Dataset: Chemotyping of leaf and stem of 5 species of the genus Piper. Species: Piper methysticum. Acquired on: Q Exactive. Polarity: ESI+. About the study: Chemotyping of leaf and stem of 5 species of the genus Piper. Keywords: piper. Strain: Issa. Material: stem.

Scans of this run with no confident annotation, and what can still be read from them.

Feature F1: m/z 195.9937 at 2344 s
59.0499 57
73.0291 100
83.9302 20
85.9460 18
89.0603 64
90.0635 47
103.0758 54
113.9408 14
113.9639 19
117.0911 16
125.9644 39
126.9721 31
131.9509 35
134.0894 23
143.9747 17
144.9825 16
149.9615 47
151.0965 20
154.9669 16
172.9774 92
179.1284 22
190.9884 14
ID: Reads as inorganic or metal-containing ion. Estimated probability 0.80.

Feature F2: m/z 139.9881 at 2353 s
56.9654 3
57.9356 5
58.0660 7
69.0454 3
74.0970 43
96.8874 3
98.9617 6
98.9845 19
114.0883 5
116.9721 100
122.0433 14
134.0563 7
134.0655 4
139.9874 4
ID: Reads as inorganic or metal-containing ion. Estimated probability 0.80.

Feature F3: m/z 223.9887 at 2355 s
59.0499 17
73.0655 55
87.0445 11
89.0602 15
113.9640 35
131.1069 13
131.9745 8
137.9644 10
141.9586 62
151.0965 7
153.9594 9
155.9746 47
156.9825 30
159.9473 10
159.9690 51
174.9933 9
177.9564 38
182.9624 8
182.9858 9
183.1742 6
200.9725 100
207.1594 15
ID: Reads as inorganic or metal-containing ion. Estimated probability 0.80.

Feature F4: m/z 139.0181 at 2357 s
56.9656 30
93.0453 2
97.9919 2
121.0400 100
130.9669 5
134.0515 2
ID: Probably not a sample metabolite as such: calcium adduct ion, CaC4H7N2O+. Estimated probability 0.92.

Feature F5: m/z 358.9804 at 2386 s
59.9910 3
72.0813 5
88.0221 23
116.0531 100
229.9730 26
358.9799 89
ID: Probably not a sample metabolite as such: aluminium adduct ion, AlC15H8O7S+. Estimated probability 0.62.

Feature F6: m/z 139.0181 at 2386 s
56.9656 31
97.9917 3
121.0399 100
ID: Probably not a sample metabolite as such: calcium adduct ion, CaC4H7N2O+. Estimated probability 0.92.

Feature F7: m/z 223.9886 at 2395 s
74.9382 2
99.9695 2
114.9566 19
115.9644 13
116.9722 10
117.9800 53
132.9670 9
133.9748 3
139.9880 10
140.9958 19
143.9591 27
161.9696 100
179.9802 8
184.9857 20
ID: Reads as inorganic or metal-containing ion. Estimated probability 0.80.

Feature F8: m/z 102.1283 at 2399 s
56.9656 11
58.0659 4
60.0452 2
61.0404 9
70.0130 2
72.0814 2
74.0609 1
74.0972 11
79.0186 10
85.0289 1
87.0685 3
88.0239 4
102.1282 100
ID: Ion formula probably C6H16N+.

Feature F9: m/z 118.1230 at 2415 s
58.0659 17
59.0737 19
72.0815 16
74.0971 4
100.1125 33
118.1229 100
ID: [M+H]+ of C6H15NO, probably N,N-Diethylethanolamine, CCN(CC)CCO. Likely class: Organonitrogen compounds. Estimated probability 0.80.
Chance of each structure for C6H15NO [M+H]+: 0.80 N,N-Diethylethanolamine, CCN(CC)CCO; 0.20 none of these
Peaks: 58.0659: C3H8N+ loss of C3H8O; 72.0815: C4H10N+ loss of C2H6O; 74.0971: C4H12N+ loss of C2H4O; 100.1125: C6H14N+ loss of H2O; 118.1229: C6H16NO+ (precursor)

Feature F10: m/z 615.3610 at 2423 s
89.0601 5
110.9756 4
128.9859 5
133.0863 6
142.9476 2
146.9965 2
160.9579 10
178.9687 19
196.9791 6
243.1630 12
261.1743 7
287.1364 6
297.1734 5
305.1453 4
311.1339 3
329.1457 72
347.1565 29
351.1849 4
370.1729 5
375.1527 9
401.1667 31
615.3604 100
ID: Low-mass fragments fit 133.0863 C6H13O3+, 89.0601 C4H9O2+.

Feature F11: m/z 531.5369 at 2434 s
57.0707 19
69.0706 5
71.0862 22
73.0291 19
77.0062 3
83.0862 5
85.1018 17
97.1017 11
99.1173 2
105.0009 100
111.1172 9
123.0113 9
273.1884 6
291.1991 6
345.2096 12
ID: Low-mass fragments fit 111.1172 C8H15+, 97.1017 C7H13+.

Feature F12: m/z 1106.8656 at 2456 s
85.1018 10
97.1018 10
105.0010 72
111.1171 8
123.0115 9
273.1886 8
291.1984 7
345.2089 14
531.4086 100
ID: Ion formula probably C62H124NO10S2+. This ion alone may not settle the call. Estimated probability 0.69.
Peaks: 85.1018: C6H13+; 97.1018: C7H13+; 105.0010: C3H5O2S+; 111.1171: C8H15+; 123.0115: C3H7O3S+; 273.1886: C15H29O2S+

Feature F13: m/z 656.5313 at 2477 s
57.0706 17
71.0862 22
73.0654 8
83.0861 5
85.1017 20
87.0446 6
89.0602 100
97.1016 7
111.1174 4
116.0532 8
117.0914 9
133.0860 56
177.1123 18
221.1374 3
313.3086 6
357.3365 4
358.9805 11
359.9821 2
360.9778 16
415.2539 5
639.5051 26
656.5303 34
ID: Tentatively CCCCCCCCCCCCCCCCOCCOCCOCCOCCOCCOCCOCCOCCOCCO or a related isomer (C34H70O10, [M+NH4]+). Likely class: Organooxygen compounds. Estimated probability 0.65.
Chance of each structure for C34H70O10 [M+NH4]+: 0.65 CCCCCCCCCCCCCCCCOCCOCCOCCOCCOCCOCCOCCOCCOCCO; 0.35 none of these
Peaks: 57.0706: C4H9+; 71.0862: C5H11+; 73.0654: C4H9O+; 83.0861: C6H11+; 85.1017: C6H13+; 87.0446: C4H7O2+; 97.1016: C7H13+; 117.0914: C6H13O2+; 357.3365: C22H45O3+; 415.2539: C18H39O10+; 639.5051: C34H71O10+ loss of NH3; 656.5303: C34H74NO10+ (precursor)

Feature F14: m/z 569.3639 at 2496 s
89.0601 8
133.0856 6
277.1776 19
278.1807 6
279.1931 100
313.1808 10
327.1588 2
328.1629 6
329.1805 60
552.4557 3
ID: Low-mass fragments fit 133.0856 C6H13O3+, 89.0601 C4H9O2+.

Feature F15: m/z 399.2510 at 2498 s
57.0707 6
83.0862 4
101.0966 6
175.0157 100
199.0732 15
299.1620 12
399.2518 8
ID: [M+H]+ of C18H39O7P, probably Tri(butoxyethyl)phosphate, CCCCOCCOP(=O)(OCCOCCCC)OCCOCCCC. Likely class: Organic phosphoric acids and derivatives. Estimated probability 0.72.
Chance of each structure for C18H39O7P [M+H]+: 0.72 Tri(butoxyethyl)phosphate, CCCCOCCOP(=O)(OCCOCCCC)OCCOCCCC; 0.06 tris[2-(2-methylpropoxy)ethyl] phosphate, CC(C)COCCOP(=O)(OCCOCC(C)C)OCCOCC(C)C; 0.03 tris[1-(2-methylpropoxy)ethyl] phosphate, CC(C)COC(C)OP(=O)(OC(C)OCC(C)C)OC(C)OCC(C)C; 0.19 none of these
Peaks: 57.0707: C4H9+; 83.0862: C6H11+; 101.0966: C6H13O+; 175.0157: C6H8O4P+; 199.0732: C6H16O5P+; 299.1620: C12H28O6P+; 399.2518: C18H40O7P+ (precursor)
